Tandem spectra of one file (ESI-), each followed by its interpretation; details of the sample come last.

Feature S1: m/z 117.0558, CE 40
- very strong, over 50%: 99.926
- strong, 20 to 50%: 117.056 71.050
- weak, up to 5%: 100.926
Ion formula probably C5H9O3-. This scan alone may not settle the call. The spectrum may be mixed. Retention 1.6 min.

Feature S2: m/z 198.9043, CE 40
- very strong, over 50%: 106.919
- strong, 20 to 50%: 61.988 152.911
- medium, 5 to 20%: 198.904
Reads as inorganic or metal-containing ion. Retention 1.6 min.

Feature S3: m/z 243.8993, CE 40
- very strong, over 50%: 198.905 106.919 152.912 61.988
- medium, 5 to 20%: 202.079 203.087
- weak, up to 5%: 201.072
Reads as inorganic or metal-containing ion. Retention 1.6 min.

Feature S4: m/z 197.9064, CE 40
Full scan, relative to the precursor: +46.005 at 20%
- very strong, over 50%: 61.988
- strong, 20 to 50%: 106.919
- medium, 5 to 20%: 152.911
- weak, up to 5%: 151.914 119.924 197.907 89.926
Reads as inorganic or metal-containing ion. Retention 1.6 min.

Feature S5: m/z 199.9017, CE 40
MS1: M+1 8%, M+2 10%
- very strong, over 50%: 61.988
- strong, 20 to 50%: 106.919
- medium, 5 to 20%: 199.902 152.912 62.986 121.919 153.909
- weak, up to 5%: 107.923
Reads as inorganic or metal-containing ion. Retention 1.6 min.

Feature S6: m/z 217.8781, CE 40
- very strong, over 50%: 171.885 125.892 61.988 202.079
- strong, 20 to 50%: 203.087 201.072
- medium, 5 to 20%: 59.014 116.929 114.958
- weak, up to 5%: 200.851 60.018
Reads as inorganic or metal-containing ion. Retention 1.6 min.

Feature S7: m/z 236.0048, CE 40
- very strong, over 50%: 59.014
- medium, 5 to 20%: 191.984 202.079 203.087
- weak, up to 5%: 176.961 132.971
Ranked ion formulas (unconfirmed): C6H6NO9- (41% of fragment height). Top candidate: [M-H]- of C6H7NO9. The spectrum may be mixed. Retention 1.6 min.

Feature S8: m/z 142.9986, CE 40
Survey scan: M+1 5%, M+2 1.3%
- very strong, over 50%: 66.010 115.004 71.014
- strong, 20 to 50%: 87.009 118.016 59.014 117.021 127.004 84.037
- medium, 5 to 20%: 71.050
Composition C5H3O5-; not identified further. Retention 1.6 min.
Annotated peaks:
- m/z 59.014 C2H3O2- (loss of C3O3)
- m/z 71.014 C3H3O2- (loss of C2O3)
- m/z 87.009 C3H3O3- (loss of C2O2)
- m/z 115.004 C4H3O4- (loss of CO)

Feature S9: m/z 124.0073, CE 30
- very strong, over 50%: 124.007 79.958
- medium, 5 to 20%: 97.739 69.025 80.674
C2H6NO3S-; most likely C2H7NO3S as [M-H]-. No structure assigned. This scan alone may not settle the call. Retention 1.6 min.
Candidates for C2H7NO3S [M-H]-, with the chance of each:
- Taurine, NCCS(=O)(=O)O: 26%
- something else: 74%

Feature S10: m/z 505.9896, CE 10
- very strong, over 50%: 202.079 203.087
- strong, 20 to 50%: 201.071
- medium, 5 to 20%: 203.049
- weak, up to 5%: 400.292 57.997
Probably not a sample metabolite as such: copper adduct ion, CuC13H18N3O12Cl-. Retention 1.6 min.

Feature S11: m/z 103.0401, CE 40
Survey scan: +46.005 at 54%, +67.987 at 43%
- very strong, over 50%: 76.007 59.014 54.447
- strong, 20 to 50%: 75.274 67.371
Composition C4H7O3-; not identified further. This scan alone may not settle the call. Some main peaks are unassigned, so the spectrum may be mixed. Retention 1.7 min.

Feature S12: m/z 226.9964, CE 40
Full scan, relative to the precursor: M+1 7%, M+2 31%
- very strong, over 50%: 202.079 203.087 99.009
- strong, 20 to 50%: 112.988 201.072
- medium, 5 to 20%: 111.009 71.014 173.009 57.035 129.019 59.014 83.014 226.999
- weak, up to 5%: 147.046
Composition C6H8ClO7-; not identified further. Another ion of the same compound would help confirm this. Retention 1.7 min.

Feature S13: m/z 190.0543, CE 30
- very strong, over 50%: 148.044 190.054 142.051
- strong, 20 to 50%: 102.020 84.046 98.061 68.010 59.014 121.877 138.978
[M-H]- of C7H13NO3S, probably N-acetyl-dl-methionine, CSCCC(NC(C)=O)C(=O)O. Likely class: Carboxylic acids and derivatives. The spectrum may be mixed. Retention 1.7 min.
Annotated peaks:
- m/z 59.014 C2H3O2- acetate or sugar cross-ring ion
- m/z 84.046 C4H6NO-
- m/z 98.061 C5H8NO- (loss of C2H4O2S)
- m/z 102.020 C3H4NO3- (loss of C4H8S)
- m/z 142.051 C6H8NO3- (loss of CH4S)
- m/z 148.044 C5H10NO2S- (loss of C2H2O)
- m/z 190.054 C7H12NO3S- precursor
Candidates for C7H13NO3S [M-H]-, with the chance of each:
- N-acetyl-dl-methionine, CSCCC(NC(C)=O)C(=O)O: 89%
- something else: 11%

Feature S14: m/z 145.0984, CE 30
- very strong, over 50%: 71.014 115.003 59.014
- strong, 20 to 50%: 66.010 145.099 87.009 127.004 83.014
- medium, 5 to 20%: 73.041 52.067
Composition C6H13N2O2-; not identified further. The spectrum may be mixed. Retention 1.7 min.

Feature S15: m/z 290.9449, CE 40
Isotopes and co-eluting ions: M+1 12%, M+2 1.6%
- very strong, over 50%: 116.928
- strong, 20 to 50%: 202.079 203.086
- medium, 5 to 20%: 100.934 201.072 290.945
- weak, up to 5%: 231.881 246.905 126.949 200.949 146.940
Reads as metal adduct ion. Retention 1.7 min.

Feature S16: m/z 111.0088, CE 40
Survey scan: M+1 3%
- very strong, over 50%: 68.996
Composition C5H3O3-; not identified further. This scan alone may not settle the call. Some main peaks are unassigned, so the spectrum may be mixed. Retention 1.7 min.

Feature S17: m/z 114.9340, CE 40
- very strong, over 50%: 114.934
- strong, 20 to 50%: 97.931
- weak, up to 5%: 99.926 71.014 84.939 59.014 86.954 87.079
No confident match or formula. Retention 1.8 min.

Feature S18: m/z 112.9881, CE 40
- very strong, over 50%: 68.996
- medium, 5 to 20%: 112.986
Ion formula probably C4HO4-. Another ion of the same compound would help confirm this. The spectrum may be mixed. Retention 1.8 min.

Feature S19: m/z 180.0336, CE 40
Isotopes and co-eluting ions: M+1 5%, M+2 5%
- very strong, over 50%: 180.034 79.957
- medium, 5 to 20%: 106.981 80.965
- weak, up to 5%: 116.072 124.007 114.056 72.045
Reads as inorganic or metal-containing ion. Retention 1.8 min.

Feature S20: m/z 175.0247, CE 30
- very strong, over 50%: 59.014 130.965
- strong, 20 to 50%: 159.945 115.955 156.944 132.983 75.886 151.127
C6H7O6-; most likely C6H8O6 as [M-H]-. No structure assigned. Some main peaks are unassigned, so the spectrum may be mixed. Retention 1.8 min.

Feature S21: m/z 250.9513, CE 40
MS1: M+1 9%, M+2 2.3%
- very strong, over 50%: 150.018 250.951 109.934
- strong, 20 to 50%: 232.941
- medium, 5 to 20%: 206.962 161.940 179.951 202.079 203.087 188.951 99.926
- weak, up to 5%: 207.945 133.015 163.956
Reads as inorganic or metal-containing ion. Retention 1.8 min.

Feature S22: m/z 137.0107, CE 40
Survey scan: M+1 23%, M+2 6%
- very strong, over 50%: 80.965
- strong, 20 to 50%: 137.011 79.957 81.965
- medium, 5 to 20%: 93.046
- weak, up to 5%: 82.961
C3H6NO3S-; most likely C3H7NO3S as [M-H]-. No structure assigned. What was isolated is the M+1 isotope of that ion. Retention 1.8 min.

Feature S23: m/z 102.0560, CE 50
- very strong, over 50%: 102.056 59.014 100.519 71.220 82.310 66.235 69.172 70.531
Composition C4H8NO2-; not identified further. This scan alone may not settle the call. Some main peaks are unassigned, so the spectrum may be mixed. The spectrum may be mixed. Retention 1.9 min.

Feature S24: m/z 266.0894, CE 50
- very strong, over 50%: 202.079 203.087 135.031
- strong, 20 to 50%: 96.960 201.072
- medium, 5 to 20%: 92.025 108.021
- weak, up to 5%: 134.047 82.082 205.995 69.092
By mass alone: 135.031 C5H3N4O-, 108.021 C4H2N3O-, 92.025 C4H2N3-. The spectrum may be mixed. Retention 1.9 min.

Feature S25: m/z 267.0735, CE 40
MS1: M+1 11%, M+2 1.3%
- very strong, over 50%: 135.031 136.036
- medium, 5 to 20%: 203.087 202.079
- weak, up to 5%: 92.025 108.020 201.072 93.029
[M-H]- of C10H12N4O5; best candidate, uncertain: Inosine, O=c1nc[nH]c2c1ncn2C1OC(CO)C(O)C1O. Likely class: Purine nucleosides. Retention 1.9 min.
Annotated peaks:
- m/z 92.025 C4H2N3-
- m/z 135.031 C5H3N4O-
Candidates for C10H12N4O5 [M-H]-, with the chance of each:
- Inosine, O=c1nc[nH]c2c1ncn2C1OC(CO)C(O)C1O: 64%
- 2-(hydroxymethyl)-5-(7H-purin-6-yloxy)oxolane-3,4-diol, OCC1OC(Oc2ncnc3nc[nH]c23)C(O)C1O: 4%
- something else: 32%

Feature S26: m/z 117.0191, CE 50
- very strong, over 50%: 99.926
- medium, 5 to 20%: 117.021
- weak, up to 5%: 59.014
Composition C4H5O4-; not identified further. The spectrum may be mixed. Retention 2.0 min.

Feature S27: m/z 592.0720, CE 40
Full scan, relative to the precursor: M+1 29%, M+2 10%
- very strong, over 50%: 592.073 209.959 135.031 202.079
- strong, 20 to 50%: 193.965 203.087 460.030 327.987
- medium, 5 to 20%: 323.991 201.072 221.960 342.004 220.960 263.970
Losses from the precursor: C5H8O4 to 460.030. By mass alone: 135.031 C5H3N4O-. Retention 2.0 min.

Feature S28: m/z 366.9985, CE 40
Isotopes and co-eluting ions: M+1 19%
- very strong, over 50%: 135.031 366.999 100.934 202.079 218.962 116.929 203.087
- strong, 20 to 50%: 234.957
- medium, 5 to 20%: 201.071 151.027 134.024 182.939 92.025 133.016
Losses from the precursor: C5H8O4 to 234.957. By mass alone: 135.031 C5H3N4O-, 92.025 C4H2N3-. Retention 2.0 min.

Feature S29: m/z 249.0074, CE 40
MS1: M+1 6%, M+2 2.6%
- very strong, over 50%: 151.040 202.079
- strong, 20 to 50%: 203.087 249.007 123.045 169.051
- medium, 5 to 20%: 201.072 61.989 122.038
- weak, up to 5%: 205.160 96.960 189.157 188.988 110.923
Losses from the precursor: SO3 to 169.051. By mass alone: 169.051 C8H9O4-, 123.045 C7H7O2-. Retention 2.1 min.

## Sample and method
Acquired on: Thermo Orbitrap Exploris 120
Sample: run type: pooled QC; material: Colon; chromatography: HILIC; Premier ZHILIC column (2.1 × 100 mm, 1.7 μm)
Title: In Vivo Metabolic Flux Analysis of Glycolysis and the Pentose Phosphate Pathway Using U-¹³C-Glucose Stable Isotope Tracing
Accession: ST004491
